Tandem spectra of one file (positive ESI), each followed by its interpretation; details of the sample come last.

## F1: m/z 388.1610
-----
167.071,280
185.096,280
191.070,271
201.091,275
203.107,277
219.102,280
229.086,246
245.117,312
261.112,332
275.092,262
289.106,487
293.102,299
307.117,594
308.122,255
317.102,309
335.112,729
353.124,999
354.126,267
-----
C17H26NO9+; most likely C17H22O9 as [M+NH4]+. No structure assigned. This scan alone may not settle the call. Observed at 230 s.
Assigned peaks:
353.124 C17H21O8+
335.112 C17H19O7+
317.102 C17H17O6+
307.117 C16H19O6+
293.102 C15H17O6+
289.106 C16H17O5+
275.092 C15H15O5+
261.112 C15H17O4+
245.117 C15H17O3+
229.086 C14H13O3+
219.102 C13H15O3+
203.107 C13H15O2+
201.091 C13H13O2+
191.070 C11H11O3+
185.096 C13H13O+
167.071 C9H11O3+

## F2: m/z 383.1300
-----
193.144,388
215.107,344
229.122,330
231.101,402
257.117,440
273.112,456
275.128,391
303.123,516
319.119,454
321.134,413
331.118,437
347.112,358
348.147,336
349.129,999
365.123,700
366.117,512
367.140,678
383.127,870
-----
Probably not a sample metabolite as such: calcium adduct ion, CaC16H27N2O4S+. Observed at 229 s.

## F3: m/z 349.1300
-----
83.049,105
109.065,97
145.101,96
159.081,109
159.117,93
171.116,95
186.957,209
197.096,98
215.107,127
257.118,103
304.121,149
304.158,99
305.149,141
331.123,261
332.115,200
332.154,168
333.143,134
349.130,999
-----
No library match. No formula scored well. By mass alone: 171.116 C13H15+, 159.117 C12H15+, 145.101 C11H13+. Observed at 232 s.

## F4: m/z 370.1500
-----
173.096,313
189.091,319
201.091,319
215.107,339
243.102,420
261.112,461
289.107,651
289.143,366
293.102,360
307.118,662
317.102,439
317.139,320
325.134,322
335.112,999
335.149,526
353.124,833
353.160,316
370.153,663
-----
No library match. Formula candidates: C17H24NO8+ (score 0.70, explains 81%). Under C17H24NO8+: fragment formulas: 353.124 C17H21O8+, 335.112 C17H19O7+, 317.102 C17H17O6+, 307.118 C16H19O6+, 293.102 C15H17O6+, 289.107 C16H17O5+, 261.112 C15H17O4+, 243.102 C15H15O3+, 215.107 C14H15O2+, 201.091 C13H13O2+, 189.091 C12H13O2+, 173.096 C12H13O+. Neutral losses: NH3 to 353.124, H2O + NH3 to 335.112. Observed at 229 s.

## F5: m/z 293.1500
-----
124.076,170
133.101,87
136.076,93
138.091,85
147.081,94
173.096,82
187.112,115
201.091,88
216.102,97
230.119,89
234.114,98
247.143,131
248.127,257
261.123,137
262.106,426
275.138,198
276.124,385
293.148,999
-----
C15H21N2O4+; most likely C15H20N2O4 as [M+H]+. No structure assigned. Observed at 233 s.
Chance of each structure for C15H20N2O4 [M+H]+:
Epiderstatin, CC1CC(C)C(O)=NC1=CC(=O)CC1CC(=O)N=C(O)C1, p=0.12
Bripiodionen, CC(C)C1OC(=C2C(=O)C(CC(N)=O)N=C2O)C=CC1C, p=0.10
not listed, p=0.78
Assigned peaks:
293.148 precursor
276.124 C15H18NO4+
275.138 C15H19N2O3+
262.106 C14H16NO4+
261.123 C14H17N2O3+
248.127 C14H18NO3+
247.143 C14H19N2O2+
234.114 C13H16NO3+
230.119 C14H16NO2+
216.102 C13H14NO2+
201.091 C13H13O2+
187.112 C13H15O+
173.096 C12H13O+
147.081 C10H11O+
138.091 C8H12NO+
136.076 C8H10NO+
133.101 C10H13+
124.076 C7H10NO+

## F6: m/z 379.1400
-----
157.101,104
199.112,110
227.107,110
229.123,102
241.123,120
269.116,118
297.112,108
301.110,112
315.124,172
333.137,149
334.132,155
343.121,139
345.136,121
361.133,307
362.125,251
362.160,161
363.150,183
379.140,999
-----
C19H23O8+; most likely C19H22O8 as [M+H]+. No structure assigned. Observed at 231 s.
Assigned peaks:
379.140 precursor
315.124 C18H19O5+
297.112 C18H17O4+
269.116 C17H17O3+
241.123 C16H17O2+
229.123 C15H17O2+
227.107 C15H15O2+
199.112 C14H15O+
157.101 C12H13+

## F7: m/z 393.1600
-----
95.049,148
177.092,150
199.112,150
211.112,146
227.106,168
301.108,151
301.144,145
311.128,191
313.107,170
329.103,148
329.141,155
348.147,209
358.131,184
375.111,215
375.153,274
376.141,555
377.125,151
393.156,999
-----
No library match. No formula scored well. Observed at 232 s.

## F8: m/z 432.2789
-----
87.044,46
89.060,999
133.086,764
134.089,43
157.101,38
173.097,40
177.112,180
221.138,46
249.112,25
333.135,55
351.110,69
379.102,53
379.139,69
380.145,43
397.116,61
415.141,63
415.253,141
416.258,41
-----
[M+NH4]+ of C18H38O10, probably Nonaethylene glycol, OCCOCCOCCOCCOCCOCCOCCOCCOCCO. Likely class: Organooxygen compounds. Observed at 227 s.
Chance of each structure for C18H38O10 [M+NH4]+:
Nonaethylene glycol, OCCOCCOCCOCCOCCOCCOCCOCCOCCO, p=0.84
not listed, p=0.16
Assigned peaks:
415.253 C18H39O10+
221.138 C10H21O5+
177.112 C8H17O4+
173.097 C12H13O+
133.086 C6H13O3+
89.060 C4H9O2+
87.044 C4H7O2+

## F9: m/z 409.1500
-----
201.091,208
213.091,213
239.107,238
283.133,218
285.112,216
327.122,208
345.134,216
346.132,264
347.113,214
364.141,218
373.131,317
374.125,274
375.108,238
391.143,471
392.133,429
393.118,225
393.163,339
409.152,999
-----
C20H25O9+; most likely C20H24O9 as [M+H]+. No structure assigned. This scan alone may not settle the call. Observed at 230 s.
Chance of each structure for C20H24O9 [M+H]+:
Eurycomanone, C=C1C(O)C2(O)OCC34C(CC5C(C)=CC(=O)C(O)C5(C)C23)OC(=O)C(O)C14O, p=0.19
not listed, p=0.81
Assigned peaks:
409.152 precursor
393.118 C19H21O9+
375.108 C19H19O8+
347.113 C18H19O7+
345.134 C19H21O6+
327.122 C19H19O5+
285.112 C17H17O4+
283.133 C18H19O3+
239.107 C16H15O2+
213.091 C14H13O2+
201.091 C13H13O2+

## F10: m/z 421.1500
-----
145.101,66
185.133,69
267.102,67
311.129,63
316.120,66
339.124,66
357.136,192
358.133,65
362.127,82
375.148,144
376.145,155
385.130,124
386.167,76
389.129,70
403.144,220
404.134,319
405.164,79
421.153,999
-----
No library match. No formula scored well. Neutral losses: 2 H2O to 385.130, CH2O2 + H2O to 357.136. By mass alone: 145.101 C11H13+. Observed at 226 s.

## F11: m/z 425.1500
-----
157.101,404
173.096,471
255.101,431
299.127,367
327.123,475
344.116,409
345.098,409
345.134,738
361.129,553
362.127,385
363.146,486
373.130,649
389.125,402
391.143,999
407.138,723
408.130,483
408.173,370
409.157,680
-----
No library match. Formula candidates: C26H21N2O4+ (score 0.59, explains 82%). Under C26H21N2O4+: fragments: 407.138 C26H19N2O3+, 255.101 C16H15O3+, 173.096 C12H13O+, 157.101 C12H13+. Observed at 224 s.

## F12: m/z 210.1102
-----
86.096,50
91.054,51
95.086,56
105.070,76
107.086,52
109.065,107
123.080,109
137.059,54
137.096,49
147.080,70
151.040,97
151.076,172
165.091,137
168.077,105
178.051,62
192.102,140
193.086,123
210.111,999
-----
C9H17NNaO3+; most likely C9H17NO3 as [M+Na]+. No structure assigned. Likely class: Fatty Acyls. Another ion of the same compound would help confirm this. Observed at 227 s.
Assigned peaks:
210.111 precursor
151.076 C9H11O2+
137.096 C9H13O+
137.059 C8H9O2+
123.080 C8H11O+
109.065 C7H9O+
107.086 C8H11+
105.070 C8H9+
95.086 C7H11+
91.054 C7H7+
86.096 C5H12N+

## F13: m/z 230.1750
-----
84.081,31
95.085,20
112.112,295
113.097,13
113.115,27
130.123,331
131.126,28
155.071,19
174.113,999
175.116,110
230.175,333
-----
[M+H]+ of C12H23NO3; probably Icaridin, CCC(C)OC(=O)N1CCCCC1CCO or a near isomer. Likely class: Piperidines. Observed at 228 s.
Chance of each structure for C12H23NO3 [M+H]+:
Icaridin, CCC(C)OC(=O)N1CCCCC1CCO, p=0.41
not listed, p=0.59
Assigned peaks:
230.175 precursor
174.113 C8H16NO3+
130.123 C7H16NO+
112.112 C7H14N+

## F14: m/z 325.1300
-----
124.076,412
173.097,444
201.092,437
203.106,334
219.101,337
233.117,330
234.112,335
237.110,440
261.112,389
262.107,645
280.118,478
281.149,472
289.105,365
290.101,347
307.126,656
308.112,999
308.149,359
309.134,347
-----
Probably not a sample metabolite as such: calcium adduct ion, CaC13H23N3O4+. Observed at 229 s.

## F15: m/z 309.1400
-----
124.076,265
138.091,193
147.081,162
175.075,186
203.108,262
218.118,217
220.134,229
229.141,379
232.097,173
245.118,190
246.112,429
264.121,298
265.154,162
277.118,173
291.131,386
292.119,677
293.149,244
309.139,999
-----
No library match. No formula scored well. Neutral losses: H2O to 291.131. Observed at 231 s.

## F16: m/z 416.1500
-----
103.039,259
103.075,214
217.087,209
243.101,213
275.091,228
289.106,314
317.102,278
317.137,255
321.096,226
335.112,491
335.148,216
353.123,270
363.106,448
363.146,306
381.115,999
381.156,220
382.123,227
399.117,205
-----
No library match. Formula candidates: C22H26NO5S+ (score 0.14, explains 96%). Neutral losses: H2O + NH3 to 381.115. By mass alone: 103.039 C4H7O3+. Observed at 225 s.

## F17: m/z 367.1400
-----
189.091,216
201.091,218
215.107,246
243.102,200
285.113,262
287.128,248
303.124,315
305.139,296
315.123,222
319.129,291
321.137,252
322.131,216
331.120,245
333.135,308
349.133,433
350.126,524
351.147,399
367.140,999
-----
Reads as metal adduct ion. Observed at 233 s.

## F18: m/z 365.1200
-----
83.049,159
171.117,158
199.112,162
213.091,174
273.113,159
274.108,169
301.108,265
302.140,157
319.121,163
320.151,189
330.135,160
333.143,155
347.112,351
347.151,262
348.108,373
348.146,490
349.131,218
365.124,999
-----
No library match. No formula scored well. By mass alone: 171.117 C13H15+. Observed at 228 s.

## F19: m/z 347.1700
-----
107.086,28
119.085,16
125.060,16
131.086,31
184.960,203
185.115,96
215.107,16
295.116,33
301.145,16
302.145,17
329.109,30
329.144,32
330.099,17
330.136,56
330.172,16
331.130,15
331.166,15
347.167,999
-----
Tentative composition C14H28NaO8+. This scan alone may not settle the call. Observed at 231 s.

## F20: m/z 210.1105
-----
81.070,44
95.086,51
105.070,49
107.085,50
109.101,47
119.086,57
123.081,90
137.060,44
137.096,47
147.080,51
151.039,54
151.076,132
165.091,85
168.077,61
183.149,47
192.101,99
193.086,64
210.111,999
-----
C9H17NNaO3+; most likely C9H17NO3 as [M+Na]+. No structure assigned. Likely class: Fatty Acyls. Another ion of the same compound would help confirm this. Observed at 233 s.
Assigned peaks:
210.111 precursor
151.076 C9H11O2+
137.096 C9H13O+
137.060 C8H9O2+
123.081 C8H11O+
119.086 C9H11+
109.101 C8H13+
107.085 C8H11+
105.070 C8H9+
95.086 C7H11+
81.070 C6H9+

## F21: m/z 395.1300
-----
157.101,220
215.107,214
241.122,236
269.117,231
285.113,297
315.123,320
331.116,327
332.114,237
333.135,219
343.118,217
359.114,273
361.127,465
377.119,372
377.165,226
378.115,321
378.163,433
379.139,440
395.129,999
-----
Reads as metal adduct ion. Observed at 230 s.

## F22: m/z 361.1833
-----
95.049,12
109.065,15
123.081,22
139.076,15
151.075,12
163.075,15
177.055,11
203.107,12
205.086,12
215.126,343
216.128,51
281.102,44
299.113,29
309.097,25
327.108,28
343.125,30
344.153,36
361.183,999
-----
C15H30NaO8+; most likely C15H30O8 as [M+Na]+. No structure assigned. Observed at 229 s.
Assigned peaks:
361.183 precursor
215.126 C9H20NaO4+
163.075 C10H11O2+
139.076 C8H11O2+
123.081 C8H11O+
109.065 C7H9O+

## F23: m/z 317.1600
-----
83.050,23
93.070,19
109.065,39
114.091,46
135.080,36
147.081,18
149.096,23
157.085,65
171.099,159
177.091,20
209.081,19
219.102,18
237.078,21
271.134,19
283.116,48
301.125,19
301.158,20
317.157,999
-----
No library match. No formula scored well. By mass alone: 109.065 C7H9O+, 93.070 C7H9+, 83.050 C5H7O+. Observed at 229 s.

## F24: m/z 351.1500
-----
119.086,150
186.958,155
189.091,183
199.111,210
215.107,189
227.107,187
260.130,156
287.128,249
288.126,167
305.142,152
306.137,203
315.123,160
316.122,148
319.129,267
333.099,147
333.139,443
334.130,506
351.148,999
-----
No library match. No formula scored well. Neutral losses: H2O to 333.139. By mass alone: 119.086 C9H11+. Observed at 230 s.

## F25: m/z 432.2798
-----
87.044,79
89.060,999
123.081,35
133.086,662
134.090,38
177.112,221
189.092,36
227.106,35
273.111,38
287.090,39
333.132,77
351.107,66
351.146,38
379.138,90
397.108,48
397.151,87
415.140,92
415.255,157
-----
[M+NH4]+ of C18H38O10, probably Nonaethylene glycol, OCCOCCOCCOCCOCCOCCOCCOCCOCCO. Likely class: Organooxygen compounds. Observed at 232 s.
Chance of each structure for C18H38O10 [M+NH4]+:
Nonaethylene glycol, OCCOCCOCCOCCOCCOCCOCCOCCOCCO, p=0.82
not listed, p=0.18
Assigned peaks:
415.255 C18H39O10+
177.112 C8H17O4+
133.086 C6H13O3+
89.060 C4H9O2+
87.044 C4H7O2+

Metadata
Source given for the study: environmental samples
Instrument: Q Exactive
Preparation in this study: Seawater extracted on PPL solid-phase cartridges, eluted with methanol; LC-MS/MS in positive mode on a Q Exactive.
Study design: Non-targeted LC-MS/MS of solid-phase (PPL) extracted dissolved organic matter from marine water sampled in a bay. The runs are samples of different extraction volumes plus many blanks; no treatment comparison is designed.
Extract: PPL solid-phase extraction
Method: positive mode
Material: seawater dissolved organic matter
Title: Marine DOM Hawaii K-Bay Survey
Accession: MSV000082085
